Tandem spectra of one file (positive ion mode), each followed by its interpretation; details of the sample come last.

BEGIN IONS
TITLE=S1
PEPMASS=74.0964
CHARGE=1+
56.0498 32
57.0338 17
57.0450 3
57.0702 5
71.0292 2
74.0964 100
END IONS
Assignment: Tentative composition C4H12N+. tR 0.2 min.

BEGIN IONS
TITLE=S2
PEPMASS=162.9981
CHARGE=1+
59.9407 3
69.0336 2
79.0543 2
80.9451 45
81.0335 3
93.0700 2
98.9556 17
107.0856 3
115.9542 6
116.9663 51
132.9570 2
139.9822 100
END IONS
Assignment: Likely inorganic or metal-containing ion. A better scan would help confirm this. Estimated probability 0.78. tR 0.2 min.

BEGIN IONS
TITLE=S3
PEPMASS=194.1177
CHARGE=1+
58.0654 27 C3H8N+
107.0491 20 C7H7O+ (C4H9NO lost)
135.0440 100 C8H7O2+ (C3H9N lost)
194.1176 98 precursor
END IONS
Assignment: [M]+ of C11H16NO2; best candidate, uncertain: (4-carboxyphenyl)methyl-trimethylazanium, C[N+](C)(C)Cc1ccc(C(=O)O)cc1. Estimated probability 0.58. tR 0.3 min.
Chance of each structure for C11H16NO2 [M]+: 0.58 (4-carboxyphenyl)methyl-trimethylazanium, C[N+](C)(C)Cc1ccc(C(=O)O)cc1; 0.06 (3-carboxyphenyl)methyl-trimethylazanium, C[N+](C)(C)Cc1cccc(C(=O)O)c1; 0.36 other

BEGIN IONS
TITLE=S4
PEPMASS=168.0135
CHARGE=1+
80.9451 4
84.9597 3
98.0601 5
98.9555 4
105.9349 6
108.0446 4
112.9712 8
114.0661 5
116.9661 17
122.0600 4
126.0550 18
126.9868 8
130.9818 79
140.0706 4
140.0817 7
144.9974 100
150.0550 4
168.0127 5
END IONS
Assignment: Unknown. tR 0.3 min.

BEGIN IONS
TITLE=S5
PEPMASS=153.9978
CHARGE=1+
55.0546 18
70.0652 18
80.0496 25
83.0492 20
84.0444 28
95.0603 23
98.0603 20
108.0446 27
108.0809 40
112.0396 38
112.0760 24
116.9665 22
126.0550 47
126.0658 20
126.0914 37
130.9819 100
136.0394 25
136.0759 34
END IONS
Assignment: Likely inorganic or metal-containing ion. A better scan would help confirm this. Estimated probability 0.78. tR 0.3 min.

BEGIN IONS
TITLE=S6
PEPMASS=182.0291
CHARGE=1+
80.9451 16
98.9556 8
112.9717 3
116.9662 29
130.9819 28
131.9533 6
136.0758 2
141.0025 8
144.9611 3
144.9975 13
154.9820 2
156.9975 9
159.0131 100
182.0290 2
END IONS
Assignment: Likely inorganic or metal-containing ion. A better scan would help confirm this. Estimated probability 0.78. tR 0.3 min.

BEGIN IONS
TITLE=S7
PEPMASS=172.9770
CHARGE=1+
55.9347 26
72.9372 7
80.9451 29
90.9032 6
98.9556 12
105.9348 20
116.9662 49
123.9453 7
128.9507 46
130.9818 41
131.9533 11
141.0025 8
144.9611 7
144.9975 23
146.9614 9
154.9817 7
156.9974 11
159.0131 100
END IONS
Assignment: Likely inorganic or metal-containing ion. Estimated probability 0.80. tR 0.3 min.

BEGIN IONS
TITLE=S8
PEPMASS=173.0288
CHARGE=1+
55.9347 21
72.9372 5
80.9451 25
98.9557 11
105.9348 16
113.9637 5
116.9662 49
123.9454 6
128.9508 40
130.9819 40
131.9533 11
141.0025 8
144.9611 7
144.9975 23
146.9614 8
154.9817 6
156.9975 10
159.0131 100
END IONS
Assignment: Likely inorganic or metal-containing ion. Estimated probability 0.80. tR 0.3 min.

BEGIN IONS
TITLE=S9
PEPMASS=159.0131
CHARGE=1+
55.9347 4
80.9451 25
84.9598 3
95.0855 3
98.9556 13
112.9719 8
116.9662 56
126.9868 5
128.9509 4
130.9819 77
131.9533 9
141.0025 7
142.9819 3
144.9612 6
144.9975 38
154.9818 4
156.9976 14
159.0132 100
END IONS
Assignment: Likely inorganic or metal-containing ion. Estimated probability 0.80. tR 0.3 min.

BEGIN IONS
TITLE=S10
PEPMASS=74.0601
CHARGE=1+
56.0498 65 C3H6N+ (H2O lost)
56.9651 2
57.0338 27 C3H5O+ (NH3 lost)
57.0450 4
57.0702 6
74.0601 100 precursor
END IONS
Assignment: [M+H]+ of C3H7NO; best candidate, uncertain: Aminoacetone, CC(=O)CN. Estimated probability 0.52. tR 0.3 min.
Chance of each structure for C3H7NO [M+H]+: 0.52 Aminoacetone, CC(=O)CN; 0.48 other

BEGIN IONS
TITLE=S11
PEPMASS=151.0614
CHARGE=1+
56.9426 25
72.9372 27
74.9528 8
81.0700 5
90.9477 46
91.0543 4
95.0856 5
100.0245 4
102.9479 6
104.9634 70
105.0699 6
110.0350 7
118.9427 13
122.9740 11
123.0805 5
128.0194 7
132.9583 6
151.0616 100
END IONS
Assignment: Ion C6H7N4O+, likely [M+H]+ of C6H6N4O; structure open. Much of the strong signal is not assigned to this ion. tR 0.3 min.

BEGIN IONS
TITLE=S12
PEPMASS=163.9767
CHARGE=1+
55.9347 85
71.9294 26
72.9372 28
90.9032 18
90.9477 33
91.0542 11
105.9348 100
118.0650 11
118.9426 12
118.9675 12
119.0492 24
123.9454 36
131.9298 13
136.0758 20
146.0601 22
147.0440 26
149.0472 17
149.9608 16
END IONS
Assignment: Likely inorganic or metal-containing ion. Estimated probability 0.80. tR 0.3 min.

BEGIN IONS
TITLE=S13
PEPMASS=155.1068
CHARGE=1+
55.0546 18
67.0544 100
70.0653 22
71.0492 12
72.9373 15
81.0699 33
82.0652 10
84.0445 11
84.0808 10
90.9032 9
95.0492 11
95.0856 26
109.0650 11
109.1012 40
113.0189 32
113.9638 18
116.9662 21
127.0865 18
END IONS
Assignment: Losses from the precursor: CH2O2 to 109.1012, C2H6O to 109.0650, C2H4O2 to 95.0856. By mass alone: 127.0865 C6H11N2O+, 109.1012 C8H13+, 109.0650 C7H9O+, 95.0856 C7H11+, 95.0492 C6H7O+, 84.0808 C5H10N+, 84.0445 C4H6NO+, 82.0652 C5H8N+, 81.0699 C6H9+, 71.0492 C4H7O+, 67.0544 C5H7+, 55.0546 C4H7+. tR 0.3 min.

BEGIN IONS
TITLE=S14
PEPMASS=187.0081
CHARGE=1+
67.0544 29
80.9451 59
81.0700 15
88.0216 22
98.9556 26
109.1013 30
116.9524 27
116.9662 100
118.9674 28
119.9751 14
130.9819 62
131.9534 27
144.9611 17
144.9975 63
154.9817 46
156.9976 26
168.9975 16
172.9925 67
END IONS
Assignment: Likely inorganic or metal-containing ion. A better scan would help confirm this. Estimated probability 0.78. tR 0.3 min.

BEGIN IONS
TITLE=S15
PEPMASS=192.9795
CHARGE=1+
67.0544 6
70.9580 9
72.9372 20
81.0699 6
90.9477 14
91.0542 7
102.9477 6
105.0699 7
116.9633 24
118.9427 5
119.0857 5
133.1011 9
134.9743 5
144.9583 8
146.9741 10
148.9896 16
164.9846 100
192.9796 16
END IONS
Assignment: Reads as iron adduct ion (FeC4H9O5+). Estimated probability 0.93. tR 0.3 min.

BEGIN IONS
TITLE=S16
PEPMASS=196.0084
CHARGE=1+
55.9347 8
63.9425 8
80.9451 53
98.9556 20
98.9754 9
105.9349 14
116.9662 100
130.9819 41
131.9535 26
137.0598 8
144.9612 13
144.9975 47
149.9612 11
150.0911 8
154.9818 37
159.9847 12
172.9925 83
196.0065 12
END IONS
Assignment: Likely inorganic or metal-containing ion. Estimated probability 0.80. tR 0.3 min.

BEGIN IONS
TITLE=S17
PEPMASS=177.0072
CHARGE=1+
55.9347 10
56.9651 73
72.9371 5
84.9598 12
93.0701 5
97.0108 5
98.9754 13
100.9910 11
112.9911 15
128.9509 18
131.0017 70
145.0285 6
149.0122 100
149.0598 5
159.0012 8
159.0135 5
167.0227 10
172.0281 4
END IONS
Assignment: Reads as calcium adduct ion (CaC4H9O5+). Estimated probability 0.95. tR 0.3 min.

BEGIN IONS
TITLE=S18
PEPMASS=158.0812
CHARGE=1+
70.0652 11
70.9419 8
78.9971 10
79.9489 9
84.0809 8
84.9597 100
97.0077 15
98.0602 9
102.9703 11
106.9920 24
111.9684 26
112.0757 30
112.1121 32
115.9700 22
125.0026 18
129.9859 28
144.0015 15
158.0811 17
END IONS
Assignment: Tentative composition C7H12NO3+. Much of the strong signal is not assigned to this ion. tR 0.3 min.

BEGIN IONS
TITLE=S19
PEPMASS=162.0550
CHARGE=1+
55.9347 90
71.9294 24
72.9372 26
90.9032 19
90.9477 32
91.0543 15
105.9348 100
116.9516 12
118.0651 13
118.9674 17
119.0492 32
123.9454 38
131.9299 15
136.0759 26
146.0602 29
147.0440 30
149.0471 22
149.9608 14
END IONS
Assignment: The ion is C9H8NO2+. A better scan would help confirm this. Much of the strong signal is not assigned to this ion. tR 0.3 min.

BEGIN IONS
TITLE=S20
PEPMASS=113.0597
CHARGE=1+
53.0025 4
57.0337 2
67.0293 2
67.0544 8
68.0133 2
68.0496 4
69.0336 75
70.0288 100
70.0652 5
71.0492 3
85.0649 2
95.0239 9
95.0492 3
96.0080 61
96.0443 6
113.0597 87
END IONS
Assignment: Ion C6H9O2+, likely [M+H]+ of C6H8O2; structure open. tR 0.4 min.

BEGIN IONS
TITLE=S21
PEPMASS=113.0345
53.0026 2
57.0338 1
67.0543 3
68.0496 2
69.0336 31
70.0288 42 C3H4NO+ (HNCO lost)
70.0652 2
71.0492 1
95.0240 4 C4H3N2O+ (H2O lost)
95.0491 2
96.0080 26 C4H2NO2+ (NH3 lost)
96.0444 2
113.0346 100 precursor
END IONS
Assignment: [M+H]+ of C4H4N2O2; a weak lead is Uracil, O=c1cc[nH]c(=O)[nH]1 or something close to it. Likely class: Diazines. Estimated probability 0.58. tR 0.4 min.
Chance of each structure for C4H4N2O2 [M+H]+: 0.44 Uracil, O=c1cc[nH]c(=O)[nH]1; 0.56 other

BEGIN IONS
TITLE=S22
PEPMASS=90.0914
56.9651 84
70.0127 7
70.0652 7
72.0446 2
72.0808 100 C4H10N+ (H2O lost)
79.0180 12
88.0231 3
90.0914 49 precursor
END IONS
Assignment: [M+H]+ of C4H11NO; a weak lead is Dimethylethanolamine, CN(C)CCO or something close to it. Likely class: Organonitrogen compounds. Estimated probability 0.51. tR 0.4 min.
Chance of each structure for C4H11NO [M+H]+: 0.49 Dimethylethanolamine, CN(C)CCO; 0.51 other

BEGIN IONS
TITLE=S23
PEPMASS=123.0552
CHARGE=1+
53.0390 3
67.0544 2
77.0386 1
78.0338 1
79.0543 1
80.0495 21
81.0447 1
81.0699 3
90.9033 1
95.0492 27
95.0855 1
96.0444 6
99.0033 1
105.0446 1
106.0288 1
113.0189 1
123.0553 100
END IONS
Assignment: The ion is C6H7N2O+. tR 0.4 min.

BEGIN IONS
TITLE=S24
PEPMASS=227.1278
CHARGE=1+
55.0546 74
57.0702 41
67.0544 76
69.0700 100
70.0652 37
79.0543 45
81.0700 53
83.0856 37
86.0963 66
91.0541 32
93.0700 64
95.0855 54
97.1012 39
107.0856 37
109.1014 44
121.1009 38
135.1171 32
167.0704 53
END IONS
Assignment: Losses from the precursor: C5H8O4 to 95.0855, C6H10O4 to 81.0700. By mass alone: 135.1171 C10H15+, 121.1009 C9H13+, 109.1014 C8H13+, 107.0856 C8H11+, 97.1012 C7H13+, 95.0855 C7H11+, 93.0700 C7H9+, 91.0541 C7H7+, 86.0963 C5H12N+, 83.0856 C6H11+, 81.0700 C6H9+, 79.0543 C6H7+, 70.0652 C4H8N+, 69.0700 C5H9+, 67.0544 C5H7+, 57.0702 C4H9+, 55.0546 C4H7+. Commonly read as 91.0541 (benzyl or tropylium), 86.0963 (leucine or isoleucine immonium), 70.0652 (proline immonium), though other structures fit. tR 0.4 min.

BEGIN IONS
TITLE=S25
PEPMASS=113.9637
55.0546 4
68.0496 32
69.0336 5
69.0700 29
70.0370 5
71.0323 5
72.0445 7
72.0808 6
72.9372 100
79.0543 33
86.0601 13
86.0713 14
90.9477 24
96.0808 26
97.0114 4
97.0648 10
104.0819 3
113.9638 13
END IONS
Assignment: Reads as iron adduct ion (FeC2H4NO+). Estimated probability 0.97. tR 0.4 min.

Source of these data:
Acquired on: Q Exactive
Run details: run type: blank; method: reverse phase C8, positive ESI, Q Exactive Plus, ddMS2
Title: Mice GIMap Large-Intestine Positive
Accession: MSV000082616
